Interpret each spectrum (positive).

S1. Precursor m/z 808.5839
[808.583] 1000 "C44H84NNaO8P+ precursor"
[761.406] 57
[751.515] 75
[750.518] 210 "C41H76NaO8P+•"
[749.511] 573 "C41H75NaO8P+ (loss of C3H9N)"
[627.530] 70
[626.524] 229 "C35H74NNaO4P+"
[625.513] 398
[621.492] 46 "C41H65O4+"
[619.467] 68
[604.542] 116
[603.534] 216
[307.261] 115 "C18H36NaO2+"
[146.982] 697 "C2H5NaO4P+"
ID: Composition C44H84NNaO8P+; not identified further. Class: Glycerophospholipids. It comes off at 12.3 min.

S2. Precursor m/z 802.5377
[802.536] 1000 "C44H78NNaO8P+ precursor"
[749.512] 51
[745.467] 55
[744.467] 252
[743.462] 710 "C41H69NaO8P+ (loss of C3H9N)"
[621.482] 88
[620.477] 306
[619.471] 719
[603.535] 42
[598.493] 96
[597.489] 245
[463.231] 44
[307.262] 45 "C18H36NaO2+"
[146.983] 764
ID: Composition C44H78NNaO8P+; not identified further. Class: Glycerophospholipids. It comes off at 12.4 min.

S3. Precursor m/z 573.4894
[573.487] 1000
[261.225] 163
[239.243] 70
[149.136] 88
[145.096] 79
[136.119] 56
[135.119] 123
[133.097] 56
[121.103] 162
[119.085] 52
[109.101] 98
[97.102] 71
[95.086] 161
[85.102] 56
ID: Ion formula probably C37H65O4+. It comes off at 13.2 min.

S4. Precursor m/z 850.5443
[595.473] 30
[575.498] 86
[574.492] 375
[573.489] 1000 "C37H65O4+"
[283.019] 252
[239.237] 33
[184.075] 36
ID: Ion formula probably C43H81NO13P+. It comes off at 13.2 min.

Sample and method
Source given for the study: food metagenome
Acquired on: maXis
Preparation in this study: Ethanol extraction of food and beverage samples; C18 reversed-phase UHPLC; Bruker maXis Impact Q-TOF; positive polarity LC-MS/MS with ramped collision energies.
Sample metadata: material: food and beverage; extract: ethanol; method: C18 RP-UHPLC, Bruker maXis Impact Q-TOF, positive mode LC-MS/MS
Title: Global Foodomics dataset 3500
Repository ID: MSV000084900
